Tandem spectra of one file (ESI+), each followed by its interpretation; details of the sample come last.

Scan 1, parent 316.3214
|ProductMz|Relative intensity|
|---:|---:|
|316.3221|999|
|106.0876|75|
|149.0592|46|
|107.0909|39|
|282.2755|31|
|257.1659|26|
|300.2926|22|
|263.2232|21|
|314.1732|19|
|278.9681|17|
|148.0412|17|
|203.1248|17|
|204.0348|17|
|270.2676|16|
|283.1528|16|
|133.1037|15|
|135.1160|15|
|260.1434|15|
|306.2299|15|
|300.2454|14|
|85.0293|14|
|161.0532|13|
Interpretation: Composition C19H42NO2+; not identified further. This scan alone may not settle the call. Eluted at 6.4 min.

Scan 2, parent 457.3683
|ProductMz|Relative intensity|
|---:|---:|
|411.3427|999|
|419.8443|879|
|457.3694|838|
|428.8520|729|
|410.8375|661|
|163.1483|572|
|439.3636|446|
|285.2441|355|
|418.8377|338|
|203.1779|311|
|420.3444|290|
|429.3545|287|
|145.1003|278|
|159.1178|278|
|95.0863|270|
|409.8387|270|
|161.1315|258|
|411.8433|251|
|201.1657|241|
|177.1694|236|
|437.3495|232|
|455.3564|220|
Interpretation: Composition C30H49O3+; not identified further. Some main peaks are unassigned, so the spectrum may be mixed. Eluted at 6.4 min.

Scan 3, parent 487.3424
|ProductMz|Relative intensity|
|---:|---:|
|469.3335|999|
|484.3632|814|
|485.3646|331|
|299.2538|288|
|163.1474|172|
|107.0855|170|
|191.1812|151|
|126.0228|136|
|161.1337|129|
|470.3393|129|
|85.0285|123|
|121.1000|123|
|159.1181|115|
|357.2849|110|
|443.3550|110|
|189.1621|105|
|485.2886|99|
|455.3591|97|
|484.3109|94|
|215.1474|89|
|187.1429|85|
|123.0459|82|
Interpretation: Best ion formula, uncertain: C30H47O5+. Eluted at 6.4 min.

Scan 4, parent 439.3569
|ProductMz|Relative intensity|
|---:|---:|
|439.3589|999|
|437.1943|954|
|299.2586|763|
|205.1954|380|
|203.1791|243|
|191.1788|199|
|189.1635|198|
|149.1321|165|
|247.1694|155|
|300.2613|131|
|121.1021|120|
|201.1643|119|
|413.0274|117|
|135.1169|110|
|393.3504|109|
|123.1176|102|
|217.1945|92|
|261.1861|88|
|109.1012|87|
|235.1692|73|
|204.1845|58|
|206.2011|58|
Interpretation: Composition C30H47O2+; not identified further. This scan alone may not settle the call. Eluted at 6.5 min.

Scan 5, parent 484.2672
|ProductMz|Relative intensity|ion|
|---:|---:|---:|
|299.2588|999|C18H35O3+ (loss of C3H8NO6P)|
|484.2692|342|C21H43NO9P+ (precursor)|
|466.2482|168||
|106.0500|145|C3H8NO3+|
|379.2180|135||
|300.2599|97||
|155.0110|87|C3H8O5P+|
|88.0415|81||
|81.0706|57|C6H9+|
|482.2958|57||
|312.2553|57|C18H34NO3+ (loss of C3H9O6P)|
|482.3381|54||
|481.3221|52||
|451.3246|48||
|467.2639|48||
|173.0202|46|C3H10O6P+|
|95.0860|45|C7H11+|
|380.2180|43|C17H35NO6P+ (loss of C4H8O3)|
|411.0056|43||
|217.1514|42||
|465.3380|42||
|85.1055|41||
Interpretation: A weak lead: LPS 15:0, C21H42NO9P, [M+H]+. Eluted at 6.6 min.

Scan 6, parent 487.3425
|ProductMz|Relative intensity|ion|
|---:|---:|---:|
|451.3207|999|C30H43O3+ (loss of 2 H2O)|
|452.3217|344||
|221.1539|308|C14H21O2+|
|299.2570|292|C18H35O3+ (loss of C12H12O2)|
|469.3315|257|C30H45O4+ (loss of H2O)|
|487.3374|205|C30H47O5+ (precursor)|
|433.3073|117|C30H41O2+ (loss of 3 H2O)|
|145.1019|110|C11H13+|
|161.1302|102||
|485.2996|102||
|470.3440|97||
|300.2584|91||
|119.0885|90||
|147.1158|89|C11H15+|
|173.1346|85||
|135.1180|83|C10H15+|
|159.1193|82||
|261.1810|70||
|157.0984|64||
|175.1481|62|C13H19+|
|171.1143|60||
|222.1553|60||
Interpretation: Ion C30H47O5+, likely [M+H]+ of C30H46O5; structure open. Eluted at 6.6 min.

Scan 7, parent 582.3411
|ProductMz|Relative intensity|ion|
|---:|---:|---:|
|192.0658|999|C10H10NO3+|
|146.0594|388|C9H8NO+|
|355.2621|350|C24H35O2+|
|174.0544|149|C10H8NO2+|
|356.2642|88||
|193.0675|82||
|582.3456|56|C34H48NO7+ (precursor)|
|128.0492|36||
|546.3234|36||
|564.3386|36||
|147.0588|35||
|580.3694|32||
|175.0641|31||
|159.1181|29||
|194.0672|29||
|145.1011|25||
|565.3331|23||
|133.0518|22||
|254.2003|22||
|566.3398|22||
|337.2463|18||
|580.3163|18||
Interpretation: Ion C34H48NO7+, likely [M+H]+ of C34H47NO7; structure open. Likely class: Steroids and steroid derivatives. This scan alone may not settle the call. Eluted at 6.7 min.
Candidates for C34H47NO7 [M+H]+, with the chance of each: CC(CCC(=O)O)C1CCC2C3C(O)CC4CC(OC(=O)CC5C(=O)Nc6ccccc65)CCC4(C)C3CC(O)C12C (in silico) (15%) | not listed (85%)

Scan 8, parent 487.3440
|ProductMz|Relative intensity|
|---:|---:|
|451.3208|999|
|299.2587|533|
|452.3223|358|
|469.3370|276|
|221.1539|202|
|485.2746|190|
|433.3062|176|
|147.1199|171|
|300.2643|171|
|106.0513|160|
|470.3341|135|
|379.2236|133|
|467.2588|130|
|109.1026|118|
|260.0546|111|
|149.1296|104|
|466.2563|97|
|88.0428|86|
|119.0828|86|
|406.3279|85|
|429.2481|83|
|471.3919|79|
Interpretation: Composition C30H47O5+; not identified further. This scan alone may not settle the call. Eluted at 6.7 min.

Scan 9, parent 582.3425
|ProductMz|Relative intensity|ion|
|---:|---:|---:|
|192.0653|999|C10H10NO3+|
|146.0597|425|C9H8NO+|
|355.2646|362|C24H35O2+|
|174.0549|144|C10H8NO2+|
|193.0684|92||
|356.2668|59||
|582.3347|54||
|213.1641|53|C16H21+|
|147.0621|42||
|562.3173|38||
|239.1785|36||
|546.3285|35||
|259.1740|33||
|579.3504|28||
|123.0816|25||
|175.0569|25||
|254.1989|24||
|580.4301|23||
|502.2891|21||
|273.1683|21||
|287.1473|21||
|562.3572|21||
Interpretation: Ion C34H48NO7+, likely [M+H]+ of C34H47NO7; structure open. This scan alone may not settle the call. Eluted at 6.7 min.
Candidates for C34H47NO7 [M+H]+, with the chance of each: CC(CCC(=O)O)C1CCC2C3C(O)CC4CC(OC(=O)CC5C(=O)Nc6ccccc65)CCC4(C)C3CC(O)C12C (in silico) (18%) | not listed (82%)

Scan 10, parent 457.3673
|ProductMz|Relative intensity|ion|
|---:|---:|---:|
|457.3654|999|C30H49O3+ (precursor)|
|441.3368|763|C29H45O3+ (loss of CH4)|
|455.3543|645||
|177.1624|525|C13H21+|
|233.1525|470|C15H21O2+|
|203.1785|455|C15H23+|
|201.1627|433|C15H21+|
|189.1629|363|C14H21+|
|133.1017|356|C10H13+|
|421.3460|317|C30H45O+ (loss of 2 H2O)|
|119.0862|315|C9H11+|
|187.1483|310|C14H19+|
|420.3468|308||
|419.8495|300||
|149.1328|286|C11H17+|
|109.1003|280|C8H13+|
|159.1180|280|C12H15+|
|423.3228|278|C29H43O2+ (loss of CH6O)|
|95.0865|269|C7H11+|
|205.1544|262||
|173.1303|260||
|395.3267|251||
Interpretation: Composition C30H49O3+; not identified further. This scan alone may not settle the call. Eluted at 6.7 min.

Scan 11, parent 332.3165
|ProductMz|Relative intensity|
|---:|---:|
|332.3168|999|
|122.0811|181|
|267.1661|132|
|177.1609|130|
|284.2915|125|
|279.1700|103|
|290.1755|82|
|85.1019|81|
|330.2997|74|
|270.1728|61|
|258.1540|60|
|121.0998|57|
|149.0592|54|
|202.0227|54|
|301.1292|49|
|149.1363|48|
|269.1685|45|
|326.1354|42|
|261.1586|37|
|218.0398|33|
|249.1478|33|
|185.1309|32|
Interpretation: Best ion formula, uncertain: C19H42NO3+. This scan alone may not settle the call. Eluted at 6.7 min.

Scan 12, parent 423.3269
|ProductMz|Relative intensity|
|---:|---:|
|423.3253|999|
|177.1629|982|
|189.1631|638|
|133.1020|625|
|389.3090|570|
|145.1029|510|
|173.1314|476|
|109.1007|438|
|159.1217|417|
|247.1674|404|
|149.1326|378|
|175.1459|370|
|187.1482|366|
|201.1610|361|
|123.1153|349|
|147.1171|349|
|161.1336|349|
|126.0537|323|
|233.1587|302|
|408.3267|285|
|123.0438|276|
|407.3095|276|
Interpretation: Best ion formula, uncertain: C29H43O2+. Eluted at 6.7 min.

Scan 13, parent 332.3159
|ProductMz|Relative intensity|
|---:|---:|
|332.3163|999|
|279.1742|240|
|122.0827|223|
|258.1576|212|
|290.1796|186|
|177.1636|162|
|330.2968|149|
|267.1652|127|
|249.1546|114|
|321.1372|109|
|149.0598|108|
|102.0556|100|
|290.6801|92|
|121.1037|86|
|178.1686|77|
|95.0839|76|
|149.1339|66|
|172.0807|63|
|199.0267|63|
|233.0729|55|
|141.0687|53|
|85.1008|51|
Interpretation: Best ion formula, uncertain: C19H42NO3+. This scan alone may not settle the call. Eluted at 6.8 min.

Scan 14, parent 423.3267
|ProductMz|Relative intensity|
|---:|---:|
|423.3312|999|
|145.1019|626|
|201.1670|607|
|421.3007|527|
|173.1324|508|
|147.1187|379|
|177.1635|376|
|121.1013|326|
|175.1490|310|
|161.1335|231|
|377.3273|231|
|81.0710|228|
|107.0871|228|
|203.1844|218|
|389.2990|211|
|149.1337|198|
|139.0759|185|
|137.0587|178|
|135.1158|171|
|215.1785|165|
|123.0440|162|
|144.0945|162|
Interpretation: Fragments with one fitting formula: 173.1324 C13H17+, 161.1335 C12H17+, 149.1337 C11H17+, 145.1019 C11H13+, 121.1013 C9H13+, 81.0710 C6H9+. Eluted at 6.8 min.

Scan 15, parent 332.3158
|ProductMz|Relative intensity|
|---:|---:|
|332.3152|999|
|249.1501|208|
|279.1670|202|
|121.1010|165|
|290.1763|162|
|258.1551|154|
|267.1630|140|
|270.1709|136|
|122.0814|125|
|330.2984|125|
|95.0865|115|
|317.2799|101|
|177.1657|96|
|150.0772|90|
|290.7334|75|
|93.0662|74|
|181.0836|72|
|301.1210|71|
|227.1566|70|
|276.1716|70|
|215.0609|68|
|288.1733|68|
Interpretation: Best ion formula, uncertain: C19H42NO3+. This scan alone may not settle the call. Eluted at 6.8 min.

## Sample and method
Species: Mus musculus
Mass spectrometer: maXis
Study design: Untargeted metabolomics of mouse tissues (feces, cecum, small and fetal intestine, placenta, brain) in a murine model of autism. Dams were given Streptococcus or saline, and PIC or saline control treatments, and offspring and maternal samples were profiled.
Treatment: Streptococcus with PIC
Material: cecum
Dataset: CalTech murine model autism study
